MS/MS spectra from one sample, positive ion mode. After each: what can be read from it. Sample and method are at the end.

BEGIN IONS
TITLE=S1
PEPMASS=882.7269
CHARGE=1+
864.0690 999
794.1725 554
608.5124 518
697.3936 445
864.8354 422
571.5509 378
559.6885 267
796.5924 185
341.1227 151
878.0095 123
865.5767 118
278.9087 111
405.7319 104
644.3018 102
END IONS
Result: Ion formula C59H96NO4+; adduct and structure open. This scan alone may not settle the call. Elutes at 67.7 min.

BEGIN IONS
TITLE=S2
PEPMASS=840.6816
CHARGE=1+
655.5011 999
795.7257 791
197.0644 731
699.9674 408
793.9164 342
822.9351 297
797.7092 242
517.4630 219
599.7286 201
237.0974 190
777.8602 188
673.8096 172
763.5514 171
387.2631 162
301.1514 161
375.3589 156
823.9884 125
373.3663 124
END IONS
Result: Tentative composition C49H95NO7P+. This scan alone may not settle the call. Elutes at 67.8 min.

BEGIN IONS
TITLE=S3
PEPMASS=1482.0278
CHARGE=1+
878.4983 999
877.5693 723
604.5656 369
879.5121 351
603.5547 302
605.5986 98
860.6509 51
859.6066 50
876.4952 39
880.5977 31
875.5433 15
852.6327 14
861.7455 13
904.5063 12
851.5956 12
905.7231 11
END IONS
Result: Tentative composition C81H150NaO17P2+. What was isolated is the M+2 isotope of that ion. Elutes at 67.8 min.

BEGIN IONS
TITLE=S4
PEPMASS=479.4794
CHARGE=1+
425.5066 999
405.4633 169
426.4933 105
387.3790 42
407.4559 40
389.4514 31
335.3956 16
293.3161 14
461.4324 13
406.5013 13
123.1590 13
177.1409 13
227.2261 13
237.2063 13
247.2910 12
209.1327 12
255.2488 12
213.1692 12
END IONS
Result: Tentative composition C32H63O2+. This scan alone may not settle the call. Some main peaks are unassigned, so the spectrum may be mixed. Elutes at 68.0 min.

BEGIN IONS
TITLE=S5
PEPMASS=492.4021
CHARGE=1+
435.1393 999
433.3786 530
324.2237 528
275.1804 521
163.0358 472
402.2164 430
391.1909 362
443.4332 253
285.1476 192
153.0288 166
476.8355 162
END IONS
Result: Tentative composition C30H54NO4+. This scan alone may not settle the call. Elutes at 68.0 min.

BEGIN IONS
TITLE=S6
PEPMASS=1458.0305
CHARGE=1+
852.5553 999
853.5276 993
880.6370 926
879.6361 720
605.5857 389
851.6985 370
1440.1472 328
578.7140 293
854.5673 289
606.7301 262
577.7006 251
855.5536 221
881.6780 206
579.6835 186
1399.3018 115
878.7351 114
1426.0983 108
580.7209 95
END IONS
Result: Tentative composition C81H151O17P2+. Another ion of the same compound would help confirm this. Some main peaks are unassigned, so the spectrum may be mixed. Elutes at 68.1 min.

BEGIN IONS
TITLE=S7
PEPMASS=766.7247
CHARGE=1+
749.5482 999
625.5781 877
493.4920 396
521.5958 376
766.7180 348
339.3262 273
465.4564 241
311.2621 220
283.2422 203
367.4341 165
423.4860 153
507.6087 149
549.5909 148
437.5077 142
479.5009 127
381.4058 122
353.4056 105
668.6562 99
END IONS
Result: Tentative composition C48H96NO5+. Elutes at 68.1 min.

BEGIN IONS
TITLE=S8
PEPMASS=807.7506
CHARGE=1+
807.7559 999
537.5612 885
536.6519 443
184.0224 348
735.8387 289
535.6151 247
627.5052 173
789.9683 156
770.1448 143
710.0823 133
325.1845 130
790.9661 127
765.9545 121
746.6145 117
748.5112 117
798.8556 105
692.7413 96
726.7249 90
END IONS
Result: Tentative composition C50H99N2O5+. Another ion of the same compound would help confirm this. Elutes at 68.1 min.

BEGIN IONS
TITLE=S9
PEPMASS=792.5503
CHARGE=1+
651.5316 999
264.2678 576 C18H34N+
184.0728 297 C5H15NO4P+
95.0854 121 C7H11+
341.3052 112 C21H41O3+
109.1011 95 C8H13+
91.0542 88 C7H7+
131.0854 87 C10H11+
93.0695 71 C7H9+
119.0853 69 C9H11+
252.2666 67
123.1166 66 C9H15+
164.0076 60
117.0699 60 C9H9+
97.1009 60 C7H13+
133.1006 59 C10H13+
145.1009 56 C11H13+
121.1007 55 C9H13+
END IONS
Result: Ion formula C45H79NO8P+; adduct and structure open. Likely class: Glycerophospholipids. Elutes at 68.1 min.

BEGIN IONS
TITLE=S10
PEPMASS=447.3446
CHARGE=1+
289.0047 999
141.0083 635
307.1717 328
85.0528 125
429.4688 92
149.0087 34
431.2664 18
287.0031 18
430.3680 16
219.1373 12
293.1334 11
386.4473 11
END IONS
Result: Tentative composition C28H47O4+. This scan alone may not settle the call. Some main peaks are unassigned, so the spectrum may be mixed. Elutes at 68.2 min.

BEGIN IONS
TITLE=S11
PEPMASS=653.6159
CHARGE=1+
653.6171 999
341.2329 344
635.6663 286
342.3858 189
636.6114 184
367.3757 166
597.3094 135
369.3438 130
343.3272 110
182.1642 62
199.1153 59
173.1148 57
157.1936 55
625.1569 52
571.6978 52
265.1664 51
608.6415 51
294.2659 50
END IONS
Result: Tentative composition C40H81N2O4+. Another ion of the same compound would help confirm this. Elutes at 68.2 min.

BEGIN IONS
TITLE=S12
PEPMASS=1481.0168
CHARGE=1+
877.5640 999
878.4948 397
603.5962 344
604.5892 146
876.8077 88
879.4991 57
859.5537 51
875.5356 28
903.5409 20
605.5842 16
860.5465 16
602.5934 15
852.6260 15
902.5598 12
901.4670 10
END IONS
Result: Tentative composition C81H150NaO17P2+. What was isolated is the M+1 isotope of that ion. Elutes at 68.3 min.

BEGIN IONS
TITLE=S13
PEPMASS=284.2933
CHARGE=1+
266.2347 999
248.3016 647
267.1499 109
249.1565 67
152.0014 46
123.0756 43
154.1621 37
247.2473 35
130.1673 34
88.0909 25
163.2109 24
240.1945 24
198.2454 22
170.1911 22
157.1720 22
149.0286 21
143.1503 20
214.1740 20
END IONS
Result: Tentative composition C18H38NO+. Elutes at 68.3 min.

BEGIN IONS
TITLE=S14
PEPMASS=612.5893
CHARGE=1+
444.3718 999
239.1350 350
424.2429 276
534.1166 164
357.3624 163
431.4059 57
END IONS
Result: Ion C38H78NO4+, likely [M+NH4]+ of C38H74O4; structure open. Elutes at 68.3 min.

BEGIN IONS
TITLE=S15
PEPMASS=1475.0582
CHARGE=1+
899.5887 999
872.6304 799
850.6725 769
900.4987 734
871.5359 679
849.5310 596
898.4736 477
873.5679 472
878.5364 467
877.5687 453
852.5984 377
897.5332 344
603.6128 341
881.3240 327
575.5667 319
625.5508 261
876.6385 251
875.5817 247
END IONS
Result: Tentative composition C81H154NO17P2+. This scan alone may not settle the call. Some main peaks are unassigned, so the spectrum may be mixed. Elutes at 68.4 min.

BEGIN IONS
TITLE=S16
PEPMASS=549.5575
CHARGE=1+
549.5590 999 C37H73O2+ precursor
495.5122 615 C33H67O2+
95.0854 519 C7H11+
97.1010 403 C7H13+
109.1010 382 C8H13+
123.1165 234 C9H15+
111.1166 225 C8H15+
135.1165 150 C10H15+
139.1114 144 C9H15O+
264.2679 143
149.1320 133 C11H17+
265.2710 122
153.1270 122 C10H17O+
163.1478 113 C12H19+
121.1010 111 C9H13+
137.1320 107 C10H17+
125.0958 104 C8H13O+
167.1427 99 C11H19O+
END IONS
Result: Tentative composition C37H73O2+. Another ion of the same compound would help confirm this. Elutes at 68.4 min.

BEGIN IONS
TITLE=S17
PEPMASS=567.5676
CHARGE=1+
549.5580 999 C37H73O2+
495.6505 184
511.2571 178
494.0448 68
426.3007 52
321.2762 38
535.5065 38
345.1567 31
463.2920 31
159.0774 30
477.4489 29
193.0695 26
349.2691 24
456.5315 24
478.0509 22
512.4229 21
439.4279 17
401.4259 15
END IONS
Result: Tentative composition C37H75O3+. Elutes at 68.4 min.
Chance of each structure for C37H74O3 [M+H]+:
- 2-hydroxyethyl pentatriacontanoate, CCCCCCCCCCCCCCCCCCCCCCCCCCCCCCCCCCC(=O)OCCO (0.12)
- 37-hydroxyheptatriacontanoic acid, O=C(O)CCCCCCCCCCCCCCCCCCCCCCCCCCCCCCCCCCCCO (0.04)
- not listed (0.84)

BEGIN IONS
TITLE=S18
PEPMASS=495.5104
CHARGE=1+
103.0751 999 C5H11O2+
383.1394 997
97.1010 937 C7H13+
439.2024 876
95.0853 810 C7H11+
121.1008 728 C9H13+
135.1164 698 C10H15+
149.1321 599 C11H17+
109.1009 533 C8H13+
139.1114 523 C9H15O+
107.0853 507 C8H11+
327.0768 491
125.0957 474 C8H13O+
153.1270 421 C10H17O+
97.0646 420 C6H9O+
117.0908 413 C6H13O2+
163.1478 361 C12H19+
111.1166 357 C8H15+
END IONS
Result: Tentative composition C33H67O2+. Elutes at 68.4 min.

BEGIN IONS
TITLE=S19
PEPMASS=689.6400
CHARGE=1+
689.6428 999 C45H85O4+ precursor
95.0854 418 C7H11+
109.1010 300 C8H13+
97.1010 251 C7H13+
265.2519 188 C18H33O+
135.1165 176 C10H15+
121.1009 176 C9H13+
123.1165 148 C9H15+
111.1167 140 C8H15+
149.1322 93 C11H17+
247.2413 91 C18H31+
137.1321 78 C10H17+
93.0697 51 C7H9+
151.1478 50 C11H19+
107.0853 49 C8H11+
165.1633 38 C12H21+
163.1477 35 C12H19+
125.1321 35 C9H17+
END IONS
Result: Tentative composition C45H85O4+. Elutes at 68.4 min.

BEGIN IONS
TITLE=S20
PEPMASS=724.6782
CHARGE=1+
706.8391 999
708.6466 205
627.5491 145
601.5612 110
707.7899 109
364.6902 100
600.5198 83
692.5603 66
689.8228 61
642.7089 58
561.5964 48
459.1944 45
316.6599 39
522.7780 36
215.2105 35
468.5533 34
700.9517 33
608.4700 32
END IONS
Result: Tentative composition C45H90NO5+. Elutes at 68.4 min.

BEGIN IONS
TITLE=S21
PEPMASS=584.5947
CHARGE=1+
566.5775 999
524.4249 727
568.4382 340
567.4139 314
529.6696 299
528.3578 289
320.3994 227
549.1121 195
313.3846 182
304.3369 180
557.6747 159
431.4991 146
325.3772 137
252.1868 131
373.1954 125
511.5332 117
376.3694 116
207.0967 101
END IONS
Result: Tentative composition C37H78NO3+. Another ion of the same compound would help confirm this. Elutes at 68.4 min.

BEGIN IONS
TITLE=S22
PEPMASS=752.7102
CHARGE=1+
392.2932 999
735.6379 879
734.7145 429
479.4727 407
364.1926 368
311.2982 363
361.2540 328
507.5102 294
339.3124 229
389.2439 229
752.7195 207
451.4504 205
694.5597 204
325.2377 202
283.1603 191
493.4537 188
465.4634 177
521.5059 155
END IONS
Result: Tentative composition C47H94NO5+. Elutes at 68.4 min.

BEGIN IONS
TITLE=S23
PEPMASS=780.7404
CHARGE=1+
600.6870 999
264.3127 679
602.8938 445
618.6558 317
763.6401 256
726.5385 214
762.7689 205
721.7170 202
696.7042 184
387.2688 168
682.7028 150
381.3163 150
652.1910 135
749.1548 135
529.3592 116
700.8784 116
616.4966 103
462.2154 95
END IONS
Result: Tentative composition C49H98NO5+. Elutes at 68.5 min.

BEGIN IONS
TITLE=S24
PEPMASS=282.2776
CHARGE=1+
282.2787 999 C18H36NO+ precursor
247.2415 380 C18H31+
265.2520 330 C18H33O+
97.1011 167 C7H13+
135.1165 126 C10H15+
114.0912 118 C6H12NO+
149.1322 113 C11H17+
111.1167 112 C8H15+
128.1068 107 C7H14NO+
95.0854 103 C7H11+
121.1010 91 C9H13+
109.1010 89 C8H13+
163.1478 83
100.0755 74 C5H10NO+
142.1223 67 C8H16NO+
111.0803 61 C7H11O+
123.1166 57 C9H15+
139.1115 54 C9H15O+
END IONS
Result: A weak lead: FA 18:1 amide, C18H35NO, [M+H]+. Elutes at 68.6 min.

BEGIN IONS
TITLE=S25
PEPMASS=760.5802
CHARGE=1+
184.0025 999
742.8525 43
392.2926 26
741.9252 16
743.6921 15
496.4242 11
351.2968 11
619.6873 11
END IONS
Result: Tentative composition C42H83NO8P+. Elutes at 68.6 min.

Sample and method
Organism: Mus musculus
Instrument: LTQ Orbitrap Velos
Time: 2 days
Method: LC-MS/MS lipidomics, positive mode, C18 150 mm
Extract: MPLEx chloroform/methanol, lipid phase
Treatment: West Nile virus E218A mutant
Strain: C57BL/6J
Material: brain cortex
Title: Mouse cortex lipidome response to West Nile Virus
